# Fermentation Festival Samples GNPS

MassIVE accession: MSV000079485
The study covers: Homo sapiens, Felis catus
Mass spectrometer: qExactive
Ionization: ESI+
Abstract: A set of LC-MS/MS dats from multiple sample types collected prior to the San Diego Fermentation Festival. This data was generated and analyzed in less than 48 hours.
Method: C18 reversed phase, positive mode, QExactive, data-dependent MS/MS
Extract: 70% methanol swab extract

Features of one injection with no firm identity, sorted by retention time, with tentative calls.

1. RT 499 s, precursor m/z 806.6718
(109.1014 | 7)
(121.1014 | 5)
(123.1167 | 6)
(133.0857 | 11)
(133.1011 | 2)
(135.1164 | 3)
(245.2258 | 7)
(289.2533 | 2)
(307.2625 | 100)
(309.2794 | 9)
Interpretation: Small ions: 133.0857 C6H13O3+, 123.1167 C9H15+, 109.1014 C8H13+.

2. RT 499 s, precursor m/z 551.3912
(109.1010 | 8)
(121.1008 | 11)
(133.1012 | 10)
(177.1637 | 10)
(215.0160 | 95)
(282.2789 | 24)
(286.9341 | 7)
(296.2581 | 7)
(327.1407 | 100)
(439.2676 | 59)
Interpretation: Small ions: 133.1012 C10H13+, 109.1010 C8H13+.

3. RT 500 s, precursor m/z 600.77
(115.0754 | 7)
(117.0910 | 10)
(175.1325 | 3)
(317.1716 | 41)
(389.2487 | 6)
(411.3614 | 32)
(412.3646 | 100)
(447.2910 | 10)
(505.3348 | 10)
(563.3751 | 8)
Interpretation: Small ions: 117.0910 C6H13O2+, 115.0754 C6H11O2+.

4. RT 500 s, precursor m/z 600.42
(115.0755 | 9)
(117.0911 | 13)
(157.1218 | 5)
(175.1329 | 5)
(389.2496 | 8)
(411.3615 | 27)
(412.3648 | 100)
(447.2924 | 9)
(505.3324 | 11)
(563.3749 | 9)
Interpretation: Small ions: 117.0911 C6H13O2+, 115.0755 C6H11O2+.

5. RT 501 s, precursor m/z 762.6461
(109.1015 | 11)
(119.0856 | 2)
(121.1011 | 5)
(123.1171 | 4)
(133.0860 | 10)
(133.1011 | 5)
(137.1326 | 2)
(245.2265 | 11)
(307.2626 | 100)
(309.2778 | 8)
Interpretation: Small ions: 133.0860 C6H13O3+, 109.1015 C8H13+.

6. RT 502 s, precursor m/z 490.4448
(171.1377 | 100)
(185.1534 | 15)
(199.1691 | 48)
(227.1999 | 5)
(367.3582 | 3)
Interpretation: Small ions: 171.1377 C10H19O2+.

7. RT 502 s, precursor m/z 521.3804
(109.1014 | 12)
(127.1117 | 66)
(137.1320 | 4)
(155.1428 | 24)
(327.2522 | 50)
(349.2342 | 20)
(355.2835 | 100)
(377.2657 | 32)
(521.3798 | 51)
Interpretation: Small ions: 155.1428 C10H19O+, 127.1117 C8H15O+, 109.1014 C8H13+.

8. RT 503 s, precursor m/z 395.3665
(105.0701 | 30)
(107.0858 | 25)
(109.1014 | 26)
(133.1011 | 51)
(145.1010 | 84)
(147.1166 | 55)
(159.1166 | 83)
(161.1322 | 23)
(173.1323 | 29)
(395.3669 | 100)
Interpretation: Small ions: 173.1323 C13H17+, 161.1322 C12H17+, 159.1166 C12H15+, 147.1166 C11H15+, 145.1010 C11H13+, 133.1011 C10H13+, 109.1014 C8H13+, 107.0858 C8H11+, 105.0701 C8H9+.

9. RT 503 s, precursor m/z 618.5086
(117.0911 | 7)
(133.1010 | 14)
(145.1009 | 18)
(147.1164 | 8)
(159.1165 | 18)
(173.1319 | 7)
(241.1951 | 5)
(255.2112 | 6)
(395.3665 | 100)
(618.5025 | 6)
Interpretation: Small ions: 173.1319 C13H17+, 159.1165 C12H15+, 147.1164 C11H15+, 145.1009 C11H13+, 133.1010 C10H13+, 117.0911 C6H13O2+.

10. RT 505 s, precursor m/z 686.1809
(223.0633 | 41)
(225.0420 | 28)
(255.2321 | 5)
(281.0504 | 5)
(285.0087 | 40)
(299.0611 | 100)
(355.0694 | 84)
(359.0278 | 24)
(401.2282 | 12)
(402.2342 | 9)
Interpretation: Likely siloxane background ion. Confidence 0.95.

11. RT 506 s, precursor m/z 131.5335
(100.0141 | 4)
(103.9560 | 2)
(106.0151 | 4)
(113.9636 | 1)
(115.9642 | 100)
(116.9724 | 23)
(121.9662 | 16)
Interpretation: Likely inorganic or metal-containing ion. Confidence 0.80.

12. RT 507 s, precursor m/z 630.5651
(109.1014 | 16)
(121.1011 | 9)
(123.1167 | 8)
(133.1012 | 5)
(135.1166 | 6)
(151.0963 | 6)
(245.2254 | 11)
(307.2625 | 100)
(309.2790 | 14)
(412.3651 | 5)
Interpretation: Small ions: 135.1166 C10H15+, 133.1012 C10H13+, 123.1167 C9H15+, 109.1014 C8H13+.

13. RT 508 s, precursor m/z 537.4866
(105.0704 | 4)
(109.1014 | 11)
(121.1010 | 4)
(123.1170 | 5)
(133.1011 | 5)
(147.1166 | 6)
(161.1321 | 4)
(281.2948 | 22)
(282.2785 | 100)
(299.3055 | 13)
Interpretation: Small ions: 147.1166 C11H15+, 133.1011 C10H13+, 123.1170 C9H15+, 109.1014 C8H13+.

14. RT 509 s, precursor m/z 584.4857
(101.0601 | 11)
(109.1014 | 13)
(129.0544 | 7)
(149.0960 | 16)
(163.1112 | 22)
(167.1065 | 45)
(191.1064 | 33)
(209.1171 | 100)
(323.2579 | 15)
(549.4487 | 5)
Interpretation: Small ions: 149.0960 C10H13O+, 129.0544 C6H9O3+, 109.1014 C8H13+, 101.0601 C5H9O2+.

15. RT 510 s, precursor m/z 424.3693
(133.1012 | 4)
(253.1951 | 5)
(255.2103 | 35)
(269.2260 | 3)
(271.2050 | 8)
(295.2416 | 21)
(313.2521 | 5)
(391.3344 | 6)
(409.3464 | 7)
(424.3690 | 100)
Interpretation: Small ions: 133.1012 C10H13+.

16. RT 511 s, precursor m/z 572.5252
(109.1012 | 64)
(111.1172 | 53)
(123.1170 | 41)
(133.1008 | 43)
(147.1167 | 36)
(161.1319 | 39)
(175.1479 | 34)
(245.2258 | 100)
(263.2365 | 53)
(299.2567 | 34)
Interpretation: Small ions: 161.1319 C12H17+, 147.1167 C11H15+, 133.1008 C10H13+, 123.1170 C9H15+, 111.1172 C8H15+, 109.1012 C8H13+.

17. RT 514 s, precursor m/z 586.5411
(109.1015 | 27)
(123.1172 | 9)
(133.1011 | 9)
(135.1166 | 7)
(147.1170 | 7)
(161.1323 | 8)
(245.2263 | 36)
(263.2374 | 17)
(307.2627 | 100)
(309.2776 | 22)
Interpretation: Small ions: 161.1323 C12H17+, 147.1170 C11H15+, 135.1166 C10H15+, 133.1011 C10H13+, 123.1172 C9H15+, 109.1015 C8H13+.

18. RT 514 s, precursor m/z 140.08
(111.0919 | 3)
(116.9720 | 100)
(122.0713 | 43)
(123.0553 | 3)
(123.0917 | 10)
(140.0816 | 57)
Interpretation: Small ions: 122.0713 C6H8N3+.

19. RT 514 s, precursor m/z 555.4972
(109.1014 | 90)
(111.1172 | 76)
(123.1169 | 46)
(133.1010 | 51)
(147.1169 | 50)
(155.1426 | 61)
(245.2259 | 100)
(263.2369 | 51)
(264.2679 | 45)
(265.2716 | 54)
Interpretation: Small ions: 147.1169 C11H15+, 133.1010 C10H13+, 123.1169 C9H15+, 111.1172 C8H15+, 109.1014 C8H13+.

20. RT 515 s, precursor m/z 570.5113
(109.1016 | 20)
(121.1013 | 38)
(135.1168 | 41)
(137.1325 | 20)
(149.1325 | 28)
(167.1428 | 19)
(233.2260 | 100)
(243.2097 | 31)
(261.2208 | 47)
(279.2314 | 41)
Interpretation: Small ions: 167.1428 C11H19O+, 149.1325 C11H17+, 137.1325 C10H17+, 135.1168 C10H15+, 109.1016 C8H13+.

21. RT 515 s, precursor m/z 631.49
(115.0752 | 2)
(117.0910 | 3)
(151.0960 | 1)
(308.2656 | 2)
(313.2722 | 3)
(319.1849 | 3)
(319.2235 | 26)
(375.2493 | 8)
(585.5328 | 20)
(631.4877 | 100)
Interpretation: Small ions: 117.0910 C6H13O2+, 115.0752 C6H11O2+.

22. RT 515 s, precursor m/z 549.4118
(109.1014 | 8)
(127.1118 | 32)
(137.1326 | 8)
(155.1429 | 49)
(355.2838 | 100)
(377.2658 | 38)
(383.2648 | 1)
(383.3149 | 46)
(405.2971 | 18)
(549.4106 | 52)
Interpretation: Small ions: 155.1429 C10H19O+, 137.1326 C10H17+, 127.1118 C8H15O+, 109.1014 C8H13+.

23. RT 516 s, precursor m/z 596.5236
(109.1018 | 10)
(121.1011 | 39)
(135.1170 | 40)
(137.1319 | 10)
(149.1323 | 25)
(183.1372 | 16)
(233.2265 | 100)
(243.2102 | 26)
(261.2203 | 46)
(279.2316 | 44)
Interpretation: Small ions: 149.1323 C11H17+, 137.1319 C10H17+, 135.1170 C10H15+, 109.1018 C8H13+.

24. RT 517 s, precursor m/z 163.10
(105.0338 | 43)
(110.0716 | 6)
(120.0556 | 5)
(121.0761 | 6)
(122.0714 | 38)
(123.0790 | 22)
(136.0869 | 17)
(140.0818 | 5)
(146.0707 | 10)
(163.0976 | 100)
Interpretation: No annotation.

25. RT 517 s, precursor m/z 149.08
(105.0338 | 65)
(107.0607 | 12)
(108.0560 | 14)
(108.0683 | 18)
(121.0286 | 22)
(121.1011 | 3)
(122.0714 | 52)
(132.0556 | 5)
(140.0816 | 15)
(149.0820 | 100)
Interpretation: No annotation.

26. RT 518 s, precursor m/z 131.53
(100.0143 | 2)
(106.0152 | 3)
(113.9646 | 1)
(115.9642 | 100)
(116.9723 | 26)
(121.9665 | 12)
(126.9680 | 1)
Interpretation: Likely inorganic or metal-containing ion. Confidence 0.80.

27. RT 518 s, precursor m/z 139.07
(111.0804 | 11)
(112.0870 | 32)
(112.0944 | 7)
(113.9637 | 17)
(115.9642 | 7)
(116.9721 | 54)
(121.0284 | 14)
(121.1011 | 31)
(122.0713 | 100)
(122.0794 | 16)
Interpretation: No annotation.

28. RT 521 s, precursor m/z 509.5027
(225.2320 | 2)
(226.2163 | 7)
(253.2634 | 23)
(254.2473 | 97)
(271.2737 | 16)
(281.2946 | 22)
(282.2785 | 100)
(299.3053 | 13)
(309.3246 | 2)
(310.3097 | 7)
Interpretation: No annotation.

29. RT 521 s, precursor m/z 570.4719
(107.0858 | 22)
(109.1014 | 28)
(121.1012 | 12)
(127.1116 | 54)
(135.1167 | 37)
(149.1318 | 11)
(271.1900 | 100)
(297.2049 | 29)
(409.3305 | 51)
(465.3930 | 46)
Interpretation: Small ions: 149.1318 C11H17+, 135.1167 C10H15+, 127.1116 C8H15O+, 109.1014 C8H13+, 107.0858 C8H11+.

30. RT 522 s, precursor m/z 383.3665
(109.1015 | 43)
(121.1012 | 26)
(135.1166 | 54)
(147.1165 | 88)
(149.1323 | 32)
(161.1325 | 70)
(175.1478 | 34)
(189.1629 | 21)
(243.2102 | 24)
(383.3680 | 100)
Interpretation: Small ions: 161.1325 C12H17+, 149.1323 C11H17+, 147.1165 C11H15+, 135.1166 C10H15+, 109.1015 C8H13+.
